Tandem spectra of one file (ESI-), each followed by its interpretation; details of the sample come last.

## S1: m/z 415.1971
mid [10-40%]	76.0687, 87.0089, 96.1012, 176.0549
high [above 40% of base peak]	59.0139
The ion is C20H31O9-. This scan alone may not settle the call. The spectrum may be mixed. RT 500 s. Collision energy 30.

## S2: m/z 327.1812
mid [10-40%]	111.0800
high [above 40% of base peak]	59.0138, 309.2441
Tentative composition C17H27O6-. The spectrum may be mixed. RT 500 s. Collision energy 30.

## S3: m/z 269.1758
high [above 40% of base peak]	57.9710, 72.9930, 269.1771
Tentative composition C15H25O4-. This scan alone may not settle the call. The spectrum may be mixed. RT 500 s. Collision energy 30.

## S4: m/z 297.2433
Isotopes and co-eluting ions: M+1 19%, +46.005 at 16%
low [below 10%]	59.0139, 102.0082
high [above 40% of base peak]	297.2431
Likely formula C18H34O3 ([M-H]-, ion C18H33O3-). This scan alone may not settle the call. RT 501 s. Collision energy 30.

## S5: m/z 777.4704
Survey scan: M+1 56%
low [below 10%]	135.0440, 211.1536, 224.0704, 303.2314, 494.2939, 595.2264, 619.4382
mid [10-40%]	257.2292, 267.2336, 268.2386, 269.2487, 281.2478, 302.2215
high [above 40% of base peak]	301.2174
Tentative composition C43H70O10P-. RT 501 s. Collision energy 30.

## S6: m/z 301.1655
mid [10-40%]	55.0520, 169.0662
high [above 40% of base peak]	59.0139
Tentative composition C15H25O6-. The spectrum may be mixed. RT 501 s. Collision energy 30.

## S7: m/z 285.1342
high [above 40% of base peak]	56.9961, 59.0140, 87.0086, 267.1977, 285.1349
Tentative composition C14H21O6-. This scan alone may not settle the call. The spectrum may be mixed. RT 501 s. Collision energy 30.

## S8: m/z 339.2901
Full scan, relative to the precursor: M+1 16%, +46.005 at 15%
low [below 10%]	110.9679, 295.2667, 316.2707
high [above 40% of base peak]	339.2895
Tentative composition C21H39O3-. RT 501 s. Collision energy 30.

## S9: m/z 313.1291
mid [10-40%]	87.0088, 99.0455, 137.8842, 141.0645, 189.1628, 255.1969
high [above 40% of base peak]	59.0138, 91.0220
Tentative composition C15H21O7-. This scan alone may not settle the call. The spectrum may be mixed. RT 501 s. Collision energy 30.

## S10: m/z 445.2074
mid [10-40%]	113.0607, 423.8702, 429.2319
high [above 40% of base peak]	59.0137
Tentative composition C21H33O10-. This scan alone may not settle the call. The spectrum may be mixed. RT 502 s. Collision energy 30.

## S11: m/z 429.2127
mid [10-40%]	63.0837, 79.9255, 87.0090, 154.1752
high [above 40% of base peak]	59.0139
The ion is C21H33O9-. This scan alone may not settle the call. The spectrum may be mixed. RT 502 s. Collision energy 30.

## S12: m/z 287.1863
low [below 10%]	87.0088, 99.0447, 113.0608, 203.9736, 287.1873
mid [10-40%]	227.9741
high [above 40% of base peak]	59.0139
Tentative composition C15H27O5-. This ion alone may not settle the call. The spectrum may be mixed. RT 502 s. Collision energy 30.

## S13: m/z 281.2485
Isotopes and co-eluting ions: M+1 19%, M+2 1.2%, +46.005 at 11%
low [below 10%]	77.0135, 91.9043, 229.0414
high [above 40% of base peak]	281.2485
Tentative composition C18H33O2-. This scan alone may not settle the call. RT 503 s. Collision energy 30.

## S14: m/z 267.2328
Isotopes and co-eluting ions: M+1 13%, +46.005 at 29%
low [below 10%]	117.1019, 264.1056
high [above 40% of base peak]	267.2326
The ion is C17H31O2-. May be an in-source fragment. RT 503 s. Collision energy 30.

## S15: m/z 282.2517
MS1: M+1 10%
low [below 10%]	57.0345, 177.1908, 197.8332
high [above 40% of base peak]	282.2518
Tentative composition C18H33O2-. The selected precursor is its M+1 isotope peak. RT 503 s. Collision energy 30.

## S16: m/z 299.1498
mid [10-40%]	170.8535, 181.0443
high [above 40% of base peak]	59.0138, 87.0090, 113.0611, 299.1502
Tentative composition C15H23O6-. The spectrum may be mixed. RT 503 s. Collision energy 30.

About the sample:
Sample origin: Caenorhabditis elegans
Instrument: Thermo Orbitrap ID-X Tribrid
Study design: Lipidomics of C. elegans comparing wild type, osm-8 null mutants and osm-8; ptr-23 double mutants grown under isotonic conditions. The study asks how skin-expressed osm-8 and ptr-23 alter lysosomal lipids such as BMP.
Time: day 1 adult
Material: whole worms (day 1 adults)
Genotype: wild type
Medium: NGM plates with OP50, 51 mM NaCl
Method: negative mode lipidomics, C18
Dataset: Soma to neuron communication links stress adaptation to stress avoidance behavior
